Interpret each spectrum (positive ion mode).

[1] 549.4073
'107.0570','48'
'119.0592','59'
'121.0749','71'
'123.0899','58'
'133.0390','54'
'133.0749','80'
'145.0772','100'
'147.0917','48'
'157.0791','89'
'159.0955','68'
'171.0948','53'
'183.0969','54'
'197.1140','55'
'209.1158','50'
By mass alone: 147.0917 C9H11N2+. Retention time: 7.1 min.

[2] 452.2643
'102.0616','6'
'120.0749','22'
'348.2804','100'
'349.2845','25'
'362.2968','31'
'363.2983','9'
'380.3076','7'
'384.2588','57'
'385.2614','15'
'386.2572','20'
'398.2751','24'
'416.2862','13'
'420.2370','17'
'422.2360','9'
Mass differences fit CH4O to 420.2370, HCl to 416.2862. Retention time: 3.7 min.

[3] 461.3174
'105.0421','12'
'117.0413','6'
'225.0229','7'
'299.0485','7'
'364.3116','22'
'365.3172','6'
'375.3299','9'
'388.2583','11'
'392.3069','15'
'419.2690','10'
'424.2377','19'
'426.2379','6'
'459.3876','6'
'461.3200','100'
Mass differences fit C3H6 to 419.2690. Retention time: 5.2 min.

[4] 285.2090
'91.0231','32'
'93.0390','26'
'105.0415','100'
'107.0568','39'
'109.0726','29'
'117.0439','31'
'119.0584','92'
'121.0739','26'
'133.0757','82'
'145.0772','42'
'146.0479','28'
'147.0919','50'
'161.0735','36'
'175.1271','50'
By mass alone: 147.0919 C9H11N2+, 133.0757 C8H9N2+. Retention time: 4.6 min.

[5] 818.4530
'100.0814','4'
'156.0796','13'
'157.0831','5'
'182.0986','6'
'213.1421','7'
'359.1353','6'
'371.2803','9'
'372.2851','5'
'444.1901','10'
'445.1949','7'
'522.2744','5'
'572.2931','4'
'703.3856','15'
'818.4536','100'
Unknown. Retention time: 2.7 min.

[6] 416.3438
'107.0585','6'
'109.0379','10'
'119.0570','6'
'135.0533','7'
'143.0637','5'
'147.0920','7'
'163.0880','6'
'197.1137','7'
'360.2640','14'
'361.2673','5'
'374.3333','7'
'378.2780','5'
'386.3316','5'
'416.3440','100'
Mass differences fit CH2O to 386.3316, C2H2O to 374.3333. By mass alone: 147.0920 C9H11N2+. Retention time: 5.2 min.

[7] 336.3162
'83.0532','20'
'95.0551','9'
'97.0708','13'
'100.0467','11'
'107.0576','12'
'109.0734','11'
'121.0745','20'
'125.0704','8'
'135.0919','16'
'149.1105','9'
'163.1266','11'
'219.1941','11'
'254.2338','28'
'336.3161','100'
By mass alone: 135.0919 C8H11N2+. Retention time: 5.2 min.

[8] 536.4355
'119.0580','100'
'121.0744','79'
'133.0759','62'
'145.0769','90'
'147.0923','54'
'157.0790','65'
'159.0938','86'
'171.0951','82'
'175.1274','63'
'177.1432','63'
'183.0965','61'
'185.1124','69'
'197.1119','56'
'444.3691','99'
By mass alone: 133.0759 C8H9N2+. Retention time: 5.9 min.

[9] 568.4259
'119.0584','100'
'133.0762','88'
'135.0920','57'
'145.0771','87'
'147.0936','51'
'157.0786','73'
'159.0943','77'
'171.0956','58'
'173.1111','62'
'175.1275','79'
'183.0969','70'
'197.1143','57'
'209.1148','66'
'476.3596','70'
By mass alone: 135.0920 C8H11N2+, 133.0762 C8H9N2+. Retention time: 5.8 min.

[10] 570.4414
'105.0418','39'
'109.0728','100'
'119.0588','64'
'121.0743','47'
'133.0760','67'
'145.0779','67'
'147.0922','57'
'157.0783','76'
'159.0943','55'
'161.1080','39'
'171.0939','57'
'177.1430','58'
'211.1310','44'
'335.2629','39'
By mass alone: 147.0922 C9H11N2+, 133.0760 C8H9N2+. Retention time: 7.4 min.

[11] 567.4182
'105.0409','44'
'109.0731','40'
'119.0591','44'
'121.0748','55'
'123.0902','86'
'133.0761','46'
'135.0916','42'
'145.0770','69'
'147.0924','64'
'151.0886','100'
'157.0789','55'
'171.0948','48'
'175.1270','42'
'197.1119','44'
By mass alone: 135.0916 C8H11N2+, 133.0761 C8H9N2+. Retention time: 7.4 min.

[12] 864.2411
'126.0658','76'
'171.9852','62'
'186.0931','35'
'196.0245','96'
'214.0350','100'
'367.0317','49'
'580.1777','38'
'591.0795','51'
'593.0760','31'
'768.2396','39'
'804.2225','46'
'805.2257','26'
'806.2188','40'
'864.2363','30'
By mass alone: 126.0658 C5H8N3O+. Retention time: 2.0 min.

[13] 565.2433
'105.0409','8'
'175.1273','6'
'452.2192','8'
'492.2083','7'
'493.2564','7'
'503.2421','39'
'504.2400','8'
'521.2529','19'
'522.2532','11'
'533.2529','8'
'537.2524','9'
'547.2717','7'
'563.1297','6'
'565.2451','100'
Mass differences fit CO2 to 521.2529. Retention time: 5.0 min.

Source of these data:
Sample origin: Moorena bouillonii
Mass spectrometer: impact HD
Extract: dichloromethane-methanol (2:1)
Shrimp association: shrimp
Latitude and longitude as deposited: 13.45 N, 144.66 E
Material: cyanobacterial biomass
Setting: Guam
Study: Moorena bouillonii extracts
